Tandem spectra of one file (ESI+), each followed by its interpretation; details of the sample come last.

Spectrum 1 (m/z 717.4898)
abundant (25-100%): 284.2572 [C17H34NO2+], 326.2681 [C19H36NO3+], 358.2399 [C19H36NO3S+], 657.4690 [C36H69N2O4S2+ (loss of C2H4O2)], 717.4897 [C38H73N2O6S2+ (precursor)]
less abundant (5-25%): 266.2468 [C17H32NO+], 285.2620, 298.2208, 299.2207 [C17H31O4+], 316.2286 [C17H34NO2S+], 327.2716, 359.2438, 658.4708, 659.4693 [C37H71O5S2+ (loss of CH2N2O)]
Assignment: Ion formula probably C38H73N2O6S2+. RT 10.5 min.

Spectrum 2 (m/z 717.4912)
abundant (25-100%): 326.2686 [C19H36NO3+], 717.4898 [C38H73N2O6S2+ (precursor)]
less abundant (5-25%): 284.2570 [C17H34NO2+], 298.2198 [C17H32NOS+], 316.2299 [C17H34NO2S+], 327.2717, 358.2407 [C19H36NO3S+], 359.2432, 657.4693 [C36H69N2O4S2+ (loss of C2H4O2)], 658.4699
low abundance (0-5%): 266.2468, 285.2592, 299.2238, 659.4697
Assignment: Ion formula probably C38H73N2O6S2+. RT 10.5 min.

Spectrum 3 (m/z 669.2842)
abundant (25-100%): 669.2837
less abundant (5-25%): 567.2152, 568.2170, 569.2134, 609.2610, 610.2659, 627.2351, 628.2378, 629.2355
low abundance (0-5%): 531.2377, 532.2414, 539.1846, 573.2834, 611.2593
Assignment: Losses from the precursor: C3H6 to 627.2351, C2H4O2 to 609.2610. RT 10.5 min.

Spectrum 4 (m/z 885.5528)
abundant (25-100%): 575.2643 [C35H35N4O4+], 885.5504 [C55H73N4O6+ (precursor)]
less abundant (5-25%): 473.2323, 487.2495 [C32H31N4O+], 515.2452 [C33H31N4O2+], 516.2446, 547.2705 [C34H35N4O3+], 548.2682, 576.2605 [C36H36N2O5+•], 593.2867 [C38H41O6+], 825.5271 [C53H69N4O4+ (loss of C2H4O2)], 826.5309, 827.5380, 828.5407
Assignment: Ion formula probably C55H73N4O6+. A better scan would help confirm this. RT 10.6 min.

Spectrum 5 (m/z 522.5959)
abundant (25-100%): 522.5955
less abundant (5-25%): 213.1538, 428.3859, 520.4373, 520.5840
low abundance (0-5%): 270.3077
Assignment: Ion formula probably C36H76N+. RT 10.6 min.

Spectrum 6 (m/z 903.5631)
abundant (25-100%): 515.2411, 520.2437 [C29H34N3O6+], 547.2700, 548.2749, 575.2640 [C35H35N4O4+], 576.2643, 661.3025 [C39H41N4O6+], 662.3095 [C41H44NO7+], 903.5640 [C55H75N4O7+ (precursor)]
less abundant (5-25%): 516.2405 [C34H32N2O3+•], 521.2507, 577.2708, 606.2836 [C38H40NO6+], 901.5449
Assignment: Ion formula probably C55H75N4O7+. This spectrum alone may not be enough to confirm it. RT 10.6 min.

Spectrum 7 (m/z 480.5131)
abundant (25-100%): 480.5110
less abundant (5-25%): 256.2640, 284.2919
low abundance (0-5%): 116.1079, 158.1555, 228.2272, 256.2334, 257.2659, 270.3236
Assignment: Ion formula C32H66NO+; adduct and structure open. A better scan would help confirm this. RT 10.6 min.

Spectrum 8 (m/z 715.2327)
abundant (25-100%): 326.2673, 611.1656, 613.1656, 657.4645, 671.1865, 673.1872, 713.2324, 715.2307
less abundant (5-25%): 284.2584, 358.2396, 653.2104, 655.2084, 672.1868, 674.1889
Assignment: Losses from the precursor: C3H6 to 673.1872, C2H4O2 to 655.2084. RT 10.6 min.

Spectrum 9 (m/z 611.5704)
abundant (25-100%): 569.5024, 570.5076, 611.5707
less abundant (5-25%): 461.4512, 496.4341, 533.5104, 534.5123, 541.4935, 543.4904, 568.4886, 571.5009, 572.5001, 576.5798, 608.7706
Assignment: Likely inorganic or metal-containing ion. RT 10.9 min.

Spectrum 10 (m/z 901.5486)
abundant (25-100%): 520.2459 [C34H34NO4+], 533.2544, 575.2657 [C35H35N4O4+], 591.2587 [C35H35N4O5+], 592.2644 [C37H38NO6+], 593.2755 [C35H37N4O5+], 594.2767, 609.2677 [C35H37N4O6+], 627.2797 [C35H39N4O7+], 899.5264, 901.5494 [C55H73N4O7+ (precursor)]
less abundant (5-25%): 515.2441 [C33H31N4O2+], 521.2465, 626.2708 [C35H38N4O7+•]
Assignment: Ion formula probably C55H73N4O7+. RT 11.2 min.

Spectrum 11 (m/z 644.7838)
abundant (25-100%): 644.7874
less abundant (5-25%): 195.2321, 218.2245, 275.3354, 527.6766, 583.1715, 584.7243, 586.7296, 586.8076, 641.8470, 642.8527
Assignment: Likely inorganic or metal-containing ion. RT 11.4 min.

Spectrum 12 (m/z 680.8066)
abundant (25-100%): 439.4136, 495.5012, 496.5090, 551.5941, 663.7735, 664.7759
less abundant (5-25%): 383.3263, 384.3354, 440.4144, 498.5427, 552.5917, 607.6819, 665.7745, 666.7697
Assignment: Likely inorganic or metal-containing ion. RT 11.8 min.

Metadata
Source: Alcyonacea (coral)
Acquired on: maXis 4G
Preparation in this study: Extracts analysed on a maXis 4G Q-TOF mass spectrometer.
This injection: material: coral extract; method: maXis 4G, LC-MS/MS
Dataset: SIO coral
MassIVE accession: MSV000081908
